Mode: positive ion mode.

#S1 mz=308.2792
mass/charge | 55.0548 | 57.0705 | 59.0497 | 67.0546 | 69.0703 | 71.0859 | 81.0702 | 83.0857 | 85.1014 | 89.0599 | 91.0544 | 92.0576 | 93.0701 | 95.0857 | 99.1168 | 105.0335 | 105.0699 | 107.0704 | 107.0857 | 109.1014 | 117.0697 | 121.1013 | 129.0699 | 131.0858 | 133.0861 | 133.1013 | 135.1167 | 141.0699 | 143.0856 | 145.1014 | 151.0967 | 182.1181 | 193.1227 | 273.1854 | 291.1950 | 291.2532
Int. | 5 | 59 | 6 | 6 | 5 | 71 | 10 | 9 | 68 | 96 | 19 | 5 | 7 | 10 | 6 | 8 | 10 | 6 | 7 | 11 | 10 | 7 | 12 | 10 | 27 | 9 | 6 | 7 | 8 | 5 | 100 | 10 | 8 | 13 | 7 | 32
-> [M+NH4]+ of C16H34O4; a weak lead is 2-[2-(2-decoxyethoxy)ethoxy]ethanol, CCCCCCCCCCOCCOCCOCCO or something close to it. It comes off at 305 s.
Peak assignments: 55.0548 C4H7+; 57.0705 C4H9+; 59.0497 C3H7O+; 67.0546 C5H7+; 69.0703 C5H9+; 71.0859 C5H11+; 81.0702 C6H9+; 83.0857 C6H11+; 85.1014 C6H13+; 91.0544 C7H7+; 93.0701 C7H9+; 95.0857 C7H11+; 99.1168 C7H15+; 105.0699 C8H9+; 107.0704 C4H11O3+; 107.0857 C8H11+; 109.1014 C8H13+; 121.1013 C9H13+; 133.1013 C10H13+; 135.1167 C10H15+; 151.0967 C6H15O4+; 291.2532 C16H35O4+ (loss of NH3)
Chance of each structure for C16H34O4 [M+NH4]+: 32% 2-[2-(2-decoxyethoxy)ethoxy]ethanol, CCCCCCCCCCOCCOCCOCCO; 6% 2-[2-[2-(7-methylnonoxy)ethoxy]ethoxy]ethanol, CCC(C)CCCCCCOCCOCCOCCO; 5% 2-[2-[2-(8-methylnonoxy)ethoxy]ethoxy]ethanol, CC(C)CCCCCCCOCCOCCOCCO; 4% 2-[2-[2-(3-methylnonoxy)ethoxy]ethoxy]ethanol, CCCCCCC(C)CCOCCOCCOCCO; 3% 2-[2-[2-(2-methylnonoxy)ethoxy]ethoxy]ethanol, CCCCCCCC(C)COCCOCCOCCO; 50% not listed

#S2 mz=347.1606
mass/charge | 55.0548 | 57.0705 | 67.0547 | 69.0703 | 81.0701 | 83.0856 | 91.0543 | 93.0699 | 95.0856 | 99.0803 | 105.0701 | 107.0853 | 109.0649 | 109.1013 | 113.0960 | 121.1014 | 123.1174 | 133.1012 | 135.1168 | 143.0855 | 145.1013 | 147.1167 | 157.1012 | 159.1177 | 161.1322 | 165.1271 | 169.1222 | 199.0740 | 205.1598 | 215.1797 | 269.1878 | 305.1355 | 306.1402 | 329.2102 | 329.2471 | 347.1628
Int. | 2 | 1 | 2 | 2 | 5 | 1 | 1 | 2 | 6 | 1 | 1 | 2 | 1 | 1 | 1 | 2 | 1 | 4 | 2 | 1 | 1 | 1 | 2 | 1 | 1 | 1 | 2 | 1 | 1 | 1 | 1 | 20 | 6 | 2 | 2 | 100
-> Best ion formula, uncertain: C21H24NaO3+. Another ion of the same compound would help confirm this. It comes off at 305 s.

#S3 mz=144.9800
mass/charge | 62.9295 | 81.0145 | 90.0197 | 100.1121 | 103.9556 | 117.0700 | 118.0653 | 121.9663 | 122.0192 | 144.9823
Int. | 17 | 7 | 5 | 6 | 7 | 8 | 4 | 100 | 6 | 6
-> Reads as inorganic or metal-containing ion. A better scan would help confirm this. It comes off at 302 s.

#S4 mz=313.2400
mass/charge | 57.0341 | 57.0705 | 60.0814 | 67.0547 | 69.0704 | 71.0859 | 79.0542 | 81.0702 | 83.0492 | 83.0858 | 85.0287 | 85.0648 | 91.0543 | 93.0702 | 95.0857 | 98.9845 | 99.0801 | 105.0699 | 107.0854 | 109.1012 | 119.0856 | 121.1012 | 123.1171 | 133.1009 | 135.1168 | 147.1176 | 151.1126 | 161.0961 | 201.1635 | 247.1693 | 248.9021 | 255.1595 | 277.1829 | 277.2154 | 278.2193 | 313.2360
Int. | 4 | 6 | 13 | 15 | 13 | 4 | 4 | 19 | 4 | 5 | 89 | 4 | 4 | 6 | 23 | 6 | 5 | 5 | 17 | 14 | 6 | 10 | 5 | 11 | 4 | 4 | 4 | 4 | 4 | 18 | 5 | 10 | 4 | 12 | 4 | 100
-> Low-mass fragments fit 123.1171 C9H15+, 121.1012 C9H13+, 109.1012 C8H13+, 107.0854 C8H11+, 105.0699 C8H9+, 95.0857 C7H11+, 93.0702 C7H9+, 85.0287 C4H5O2+, 83.0858 C6H11+, 81.0702 C6H9+, 71.0859 C5H11+, 69.0704 C5H9+, 67.0547 C5H7+, 60.0814 C3H10N+, 57.0705 C4H9+. It comes off at 313 s.

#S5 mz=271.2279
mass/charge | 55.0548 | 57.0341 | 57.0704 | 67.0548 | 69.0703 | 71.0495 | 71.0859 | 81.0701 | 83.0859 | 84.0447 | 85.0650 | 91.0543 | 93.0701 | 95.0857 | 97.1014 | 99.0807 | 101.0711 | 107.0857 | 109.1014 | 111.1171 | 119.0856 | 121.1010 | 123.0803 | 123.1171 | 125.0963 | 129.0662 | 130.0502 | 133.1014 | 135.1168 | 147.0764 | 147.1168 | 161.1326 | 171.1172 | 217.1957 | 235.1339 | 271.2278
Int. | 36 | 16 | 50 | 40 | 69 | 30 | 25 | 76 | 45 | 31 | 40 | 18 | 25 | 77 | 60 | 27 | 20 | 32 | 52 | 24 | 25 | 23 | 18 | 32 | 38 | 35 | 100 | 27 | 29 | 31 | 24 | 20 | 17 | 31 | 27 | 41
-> The ion is C16H31O3+. It comes off at 313 s.
Peak assignments: 55.0548 C4H7+; 57.0341 C3H5O+; 57.0704 C4H9+; 67.0548 C5H7+; 69.0703 C5H9+; 71.0495 C4H7O+; 71.0859 C5H11+; 81.0701 C6H9+; 83.0859 C6H11+; 85.0650 C5H9O+; 91.0543 C7H7+; 93.0701 C7H9+; 95.0857 C7H11+; 97.1014 C7H13+; 99.0807 C6H11O+; 107.0857 C8H11+; 109.1014 C8H13+; 111.1171 C8H15+; 119.0856 C9H11+; 121.1010 C9H13+; 123.0803 C8H11O+; 123.1171 C9H15+; 125.0963 C8H13O+; 133.1014 C10H13+; 135.1168 C10H15+; 147.1168 C11H15+; 217.1957 C16H25+ (loss of 3 H2O); 271.2278 precursor
Chance of each structure for C16H30O3 [M+H]+: 23% 9-Oxohexadecanoic acid, CCCCCCCC(=O)CCCCCCCC(=O)O; 5% 10-keto palmitic acid, CCCCCCC(=O)CCCCCCCCC(=O)O; 72% not listed

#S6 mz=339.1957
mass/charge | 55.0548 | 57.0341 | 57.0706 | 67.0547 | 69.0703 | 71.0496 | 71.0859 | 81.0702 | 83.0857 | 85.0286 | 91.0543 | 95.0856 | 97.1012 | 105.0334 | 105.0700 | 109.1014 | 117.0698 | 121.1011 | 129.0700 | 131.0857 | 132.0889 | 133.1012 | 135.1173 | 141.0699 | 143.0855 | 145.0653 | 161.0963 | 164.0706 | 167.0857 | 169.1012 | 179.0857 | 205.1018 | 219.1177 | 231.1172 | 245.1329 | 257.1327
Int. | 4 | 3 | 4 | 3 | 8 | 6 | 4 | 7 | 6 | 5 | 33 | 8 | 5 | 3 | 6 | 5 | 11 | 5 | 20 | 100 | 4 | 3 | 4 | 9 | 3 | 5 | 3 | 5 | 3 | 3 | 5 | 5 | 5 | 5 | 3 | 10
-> Likely formula C22H26O3 ([M+H]+, ion C22H27O3+). It comes off at 308 s.
Peak assignments: 55.0548 C4H7+; 57.0706 C4H9+; 69.0703 C5H9+; 71.0496 C4H7O+; 81.0702 C6H9+; 83.0857 C6H11+; 85.0286 C4H5O2+; 91.0543 C7H7+; 95.0856 C7H11+; 97.1012 C7H13+; 105.0700 C8H9+; 109.1014 C8H13+; 117.0698 C9H9+; 121.1011 C9H13+; 129.0700 C10H9+; 131.0857 C10H11+; 141.0699 C11H9+; 145.0653 C10H9O+; 179.0857 C14H11+; 205.1018 C16H13+; 219.1177 C17H15+; 257.1327 C20H17+ (loss of C2H10O3)

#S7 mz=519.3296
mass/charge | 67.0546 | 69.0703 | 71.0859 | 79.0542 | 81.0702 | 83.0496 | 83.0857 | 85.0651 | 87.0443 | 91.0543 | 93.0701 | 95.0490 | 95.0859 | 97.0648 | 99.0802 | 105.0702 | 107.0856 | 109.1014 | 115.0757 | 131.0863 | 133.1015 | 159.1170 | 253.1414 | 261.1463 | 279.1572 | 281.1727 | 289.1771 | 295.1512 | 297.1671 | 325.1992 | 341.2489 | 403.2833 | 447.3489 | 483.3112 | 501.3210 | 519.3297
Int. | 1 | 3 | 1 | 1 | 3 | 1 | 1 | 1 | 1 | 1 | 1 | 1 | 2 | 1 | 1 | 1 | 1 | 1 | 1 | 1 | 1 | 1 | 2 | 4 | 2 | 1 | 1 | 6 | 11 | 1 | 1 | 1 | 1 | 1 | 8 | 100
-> Best ion formula, uncertain: C28H48NaO7+. It comes off at 307 s.
Peak assignments: 67.0546 C5H7+; 69.0703 C5H9+; 71.0859 C5H11+; 79.0542 C6H7+; 81.0702 C6H9+; 83.0496 C5H7O+; 83.0857 C6H11+; 85.0651 C5H9O+; 87.0443 C4H7O2+; 91.0543 C7H7+; 93.0701 C7H9+; 95.0490 C6H7O+; 95.0859 C7H11+; 97.0648 C6H9O+; 99.0802 C6H11O+; 105.0702 C8H9+; 107.0856 C8H11+; 109.1014 C8H13+; 115.0757 C6H11O2+; 131.0863 C10H11+; 133.1015 C10H13+; 159.1170 C12H15+; 253.1414 C12H22NaO4+; 261.1463 C14H22NaO3+; 279.1572 C14H24NaO4+; 281.1727 C14H26NaO4+; 289.1771 C16H26NaO3+; 295.1512 C14H24NaO5+; 297.1671 C14H26NaO5+; 325.1992 C16H30NaO5+; 501.3210 C28H46NaO6+ (loss of H2O); 519.3297 precursor

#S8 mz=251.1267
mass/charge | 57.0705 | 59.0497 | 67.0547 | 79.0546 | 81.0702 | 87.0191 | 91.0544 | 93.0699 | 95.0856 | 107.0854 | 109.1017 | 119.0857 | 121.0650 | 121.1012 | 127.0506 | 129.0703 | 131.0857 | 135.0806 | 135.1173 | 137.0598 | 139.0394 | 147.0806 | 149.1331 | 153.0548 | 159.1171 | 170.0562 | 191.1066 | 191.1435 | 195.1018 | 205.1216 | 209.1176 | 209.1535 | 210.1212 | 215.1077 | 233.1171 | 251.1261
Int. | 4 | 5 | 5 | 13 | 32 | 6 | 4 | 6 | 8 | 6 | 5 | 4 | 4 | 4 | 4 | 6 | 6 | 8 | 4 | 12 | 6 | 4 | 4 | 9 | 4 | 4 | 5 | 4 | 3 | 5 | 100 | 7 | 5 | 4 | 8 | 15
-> Reads as magnesium adduct ion (MgC14H17N3+). It comes off at 310 s.

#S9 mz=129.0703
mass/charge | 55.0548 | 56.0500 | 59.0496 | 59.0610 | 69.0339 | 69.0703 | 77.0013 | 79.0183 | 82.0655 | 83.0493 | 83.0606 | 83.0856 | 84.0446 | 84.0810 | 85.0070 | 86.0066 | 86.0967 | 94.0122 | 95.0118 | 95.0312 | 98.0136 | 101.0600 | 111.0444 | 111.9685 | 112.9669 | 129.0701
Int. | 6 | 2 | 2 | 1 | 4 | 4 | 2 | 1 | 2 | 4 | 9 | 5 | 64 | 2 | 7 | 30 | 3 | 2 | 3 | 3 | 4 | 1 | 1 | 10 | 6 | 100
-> Best ion formula, uncertain: C10H9+. It comes off at 308 s.

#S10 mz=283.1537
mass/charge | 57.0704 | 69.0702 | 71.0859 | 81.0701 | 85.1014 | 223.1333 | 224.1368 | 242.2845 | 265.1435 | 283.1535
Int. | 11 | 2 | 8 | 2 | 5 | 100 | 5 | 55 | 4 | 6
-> Best ion formula, uncertain: C15H23O5+. This spectrum alone may not be enough to confirm it. It comes off at 306 s.
Peak assignments: 57.0704 C4H9+; 71.0859 C5H11+; 85.1014 C6H13+; 223.1333 C13H19O3+ (loss of C2H4O2); 283.1535 precursor

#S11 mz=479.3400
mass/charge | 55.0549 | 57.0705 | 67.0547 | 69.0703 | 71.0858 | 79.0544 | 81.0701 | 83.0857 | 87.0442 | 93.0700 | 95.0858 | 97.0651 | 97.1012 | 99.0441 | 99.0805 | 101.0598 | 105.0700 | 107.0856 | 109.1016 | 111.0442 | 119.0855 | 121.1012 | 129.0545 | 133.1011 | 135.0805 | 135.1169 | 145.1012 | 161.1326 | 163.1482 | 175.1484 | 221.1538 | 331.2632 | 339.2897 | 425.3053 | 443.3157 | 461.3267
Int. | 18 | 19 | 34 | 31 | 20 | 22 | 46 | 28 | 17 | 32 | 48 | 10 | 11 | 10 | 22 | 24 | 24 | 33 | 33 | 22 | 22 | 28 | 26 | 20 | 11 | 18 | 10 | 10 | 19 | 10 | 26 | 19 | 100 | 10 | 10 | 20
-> Best ion formula, uncertain: C28H47O6+. A better scan would help confirm this. It comes off at 311 s.
Peak assignments: 55.0549 C4H7+; 57.0705 C4H9+; 67.0547 C5H7+; 69.0703 C5H9+; 71.0858 C5H11+; 79.0544 C6H7+; 81.0701 C6H9+; 83.0857 C6H11+; 87.0442 C4H7O2+; 93.0700 C7H9+; 95.0858 C7H11+; 97.0651 C6H9O+; 97.1012 C7H13+; 99.0441 C5H7O2+; 99.0805 C6H11O+; 101.0598 C5H9O2+; 105.0700 C8H9+; 107.0856 C8H11+; 109.1016 C8H13+; 111.0442 C6H7O2+; 119.0855 C9H11+; 121.1012 C9H13+; 129.0545 C6H9O3+; 133.1011 C10H13+; 135.0805 C9H11O+; 135.1169 C10H15+; 145.1012 C11H13+; 161.1326 C12H17+; 163.1482 C12H19+; 175.1484 C13H19+; 221.1538 C14H21O2+; 331.2632 C22H35O2+; 339.2897 C21H39O3+; 425.3053 C28H41O3+ (loss of 3 H2O); 443.3157 C28H43O4+ (loss of 2 H2O); 461.3267 C28H45O5+ (loss of H2O)

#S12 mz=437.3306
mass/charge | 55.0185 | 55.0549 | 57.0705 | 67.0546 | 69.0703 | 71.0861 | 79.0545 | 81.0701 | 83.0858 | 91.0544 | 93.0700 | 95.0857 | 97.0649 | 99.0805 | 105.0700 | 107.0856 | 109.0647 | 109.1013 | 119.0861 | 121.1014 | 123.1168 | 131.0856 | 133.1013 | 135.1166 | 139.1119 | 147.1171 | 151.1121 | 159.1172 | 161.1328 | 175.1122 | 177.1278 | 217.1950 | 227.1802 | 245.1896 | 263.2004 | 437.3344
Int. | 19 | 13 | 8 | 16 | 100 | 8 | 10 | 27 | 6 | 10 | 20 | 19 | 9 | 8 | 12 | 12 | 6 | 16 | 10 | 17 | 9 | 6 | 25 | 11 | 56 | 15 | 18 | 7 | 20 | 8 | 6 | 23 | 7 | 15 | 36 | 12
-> Low-mass fragments fit 161.1328 C12H17+, 159.1172 C12H15+, 151.1121 C10H15O+, 147.1171 C11H15+, 135.1166 C10H15+, 133.1013 C10H13+, 131.0856 C10H11+, 123.1168 C9H15+, 121.1014 C9H13+, 119.0861 C9H11+, 109.1013 C8H13+, 107.0856 C8H11+, 105.0700 C8H9+, 95.0857 C7H11+, 93.0700 C7H9+, 91.0544 C7H7+, 83.0858 C6H11+, 81.0701 C6H9+, 79.0545 C6H7+, 71.0861 C5H11+, 69.0703 C5H9+, 67.0546 C5H7+, 57.0705 C4H9+, 55.0549 C4H7+, 55.0185 C3H3O+. It comes off at 305 s.

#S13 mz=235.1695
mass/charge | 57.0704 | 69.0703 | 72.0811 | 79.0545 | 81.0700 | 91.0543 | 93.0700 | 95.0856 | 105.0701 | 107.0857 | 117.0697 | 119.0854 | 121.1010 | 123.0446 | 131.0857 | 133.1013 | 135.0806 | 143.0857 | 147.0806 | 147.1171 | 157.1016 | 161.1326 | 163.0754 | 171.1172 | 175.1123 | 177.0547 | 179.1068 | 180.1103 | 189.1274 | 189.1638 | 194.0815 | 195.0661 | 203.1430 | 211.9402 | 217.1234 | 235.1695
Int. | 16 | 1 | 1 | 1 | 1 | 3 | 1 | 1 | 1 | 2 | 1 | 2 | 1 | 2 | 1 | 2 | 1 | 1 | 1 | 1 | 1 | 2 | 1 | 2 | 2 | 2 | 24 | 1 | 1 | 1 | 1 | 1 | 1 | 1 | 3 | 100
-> Likely formula C15H22O2 ([M+H]+, ion C15H23O2+). A better scan would help confirm this. It comes off at 312 s.
Peak assignments: 57.0704 C4H9+; 79.0545 C6H7+; 81.0700 C6H9+; 91.0543 C7H7+; 93.0700 C7H9+; 105.0701 C8H9+; 107.0857 C8H11+; 117.0697 C9H9+; 119.0854 C9H11+; 121.1010 C9H13+; 123.0446 C7H7O2+; 131.0857 C10H11+; 133.1013 C10H13+; 135.0806 C9H11O+; 147.1171 C11H15+ (loss of C4H8O2); 157.1016 C12H13+ (loss of C3H10O2); 161.1326 C12H17+ (loss of C3H6O2); 171.1172 C13H15+ (loss of C2H8O2); 175.1123 C12H15O+ (loss of C3H8O); 179.1068 C11H15O2+ (loss of C4H8); 189.1274 C13H17O+ (loss of C2H6O); 189.1638 C14H21+ (loss of CH2O2); 235.1695 precursor
Chance of each structure for C15H22O2 [M+H]+: 8% 3,5-Di-tert-butylbenzoic acid, CC(C)(C)c1cc(C(=O)O)cc(C(C)(C)C)c1; 5% 3,5-Di-tert-butylsalicylaldehyde, CC(C)(C)c1cc(C=O)c(O)c(C(C)(C)C)c1; 3% 3,5-Ditert-butyl-4-hydroxybenzaldehyde, CC(C)(C)c1cc(C=O)cc(C(C)(C)C)c1O; 84% not listed

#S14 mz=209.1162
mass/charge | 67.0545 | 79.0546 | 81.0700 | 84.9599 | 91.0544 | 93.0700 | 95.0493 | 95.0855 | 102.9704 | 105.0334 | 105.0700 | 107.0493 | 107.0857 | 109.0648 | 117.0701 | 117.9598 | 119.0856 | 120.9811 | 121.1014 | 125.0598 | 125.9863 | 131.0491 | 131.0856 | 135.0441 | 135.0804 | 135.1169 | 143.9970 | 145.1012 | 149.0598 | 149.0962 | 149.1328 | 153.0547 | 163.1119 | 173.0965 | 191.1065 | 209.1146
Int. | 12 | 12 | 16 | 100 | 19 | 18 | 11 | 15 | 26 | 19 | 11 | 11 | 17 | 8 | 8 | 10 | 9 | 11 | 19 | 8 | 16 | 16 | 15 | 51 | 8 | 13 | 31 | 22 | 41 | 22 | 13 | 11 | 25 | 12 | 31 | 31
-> Likely formula C12H16O3 ([M+H]+, ion C12H17O3+). It comes off at 304 s.
Peak assignments: 67.0545 C5H7+; 79.0546 C6H7+; 81.0700 C6H9+; 91.0544 C7H7+; 93.0700 C7H9+; 95.0493 C6H7O+; 95.0855 C7H11+; 105.0334 C7H5O+; 105.0700 C8H9+; 107.0493 C7H7O+; 107.0857 C8H11+; 109.0648 C7H9O+; 117.0701 C9H9+ (loss of C3H8O3); 119.0856 C9H11+ (loss of C3H6O3); 121.1014 C9H13+ (loss of C3H4O3); 125.0598 C7H9O2+ (loss of C5H8O); 131.0491 C9H7O+ (loss of C3H10O2); 131.0856 C10H11+ (loss of C2H6O3); 135.0441 C8H7O2+ (loss of C4H10O); 135.0804 C9H11O+ (loss of C3H6O2); 135.1169 C10H15+ (loss of C2H2O3); 145.1012 C11H13+ (loss of CH2O2 + H2O); 149.0598 C9H9O2+ (loss of C3H8O); 149.0962 C10H13O+ (loss of C2H4O2); 153.0547 C8H9O3+ (loss of C4H8); 163.1119 C11H15O+ (loss of CH2O2); 173.0965 C12H13O+ (loss of 2 H2O); 191.1065 C12H15O2+ (loss of H2O)

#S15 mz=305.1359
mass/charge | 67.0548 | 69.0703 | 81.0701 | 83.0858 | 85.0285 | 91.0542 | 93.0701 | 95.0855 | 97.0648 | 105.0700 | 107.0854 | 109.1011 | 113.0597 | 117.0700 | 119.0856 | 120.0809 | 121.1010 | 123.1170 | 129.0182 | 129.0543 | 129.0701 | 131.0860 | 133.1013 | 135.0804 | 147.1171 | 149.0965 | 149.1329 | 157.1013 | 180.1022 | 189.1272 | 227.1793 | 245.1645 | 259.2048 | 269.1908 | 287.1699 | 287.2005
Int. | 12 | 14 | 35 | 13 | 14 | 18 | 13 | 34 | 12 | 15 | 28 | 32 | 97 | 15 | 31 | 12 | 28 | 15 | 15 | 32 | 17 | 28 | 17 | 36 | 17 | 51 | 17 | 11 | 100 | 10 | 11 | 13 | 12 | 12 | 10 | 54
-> Low-mass fragments fit 149.1329 C11H17+, 149.0965 C10H13O+, 147.1171 C11H15+, 133.1013 C10H13+, 131.0860 C10H11+, 129.0701 C10H9+, 123.1170 C9H15+, 121.1010 C9H13+, 120.0809 C8H10N+, 119.0856 C9H11+, 117.0700 C9H9+, 109.1011 C8H13+, 107.0854 C8H11+, 105.0700 C8H9+, 95.0855 C7H11+, 93.0701 C7H9+, 91.0542 C7H7+, 85.0285 C4H5O2+, 83.0858 C6H11+, 81.0701 C6H9+, 69.0703 C5H9+, 67.0548 C5H7+. It comes off at 306 s.

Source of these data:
Source: Homo sapiens
Acquired on: Q Exactive
Sample metadata: method: C18 positive ESI, Q Exactive; extract: methanol; clinical group: healthy; material: urine
Data set: Amerindians UrbanizationGradient
Keywords: feces, urine, skin, urban
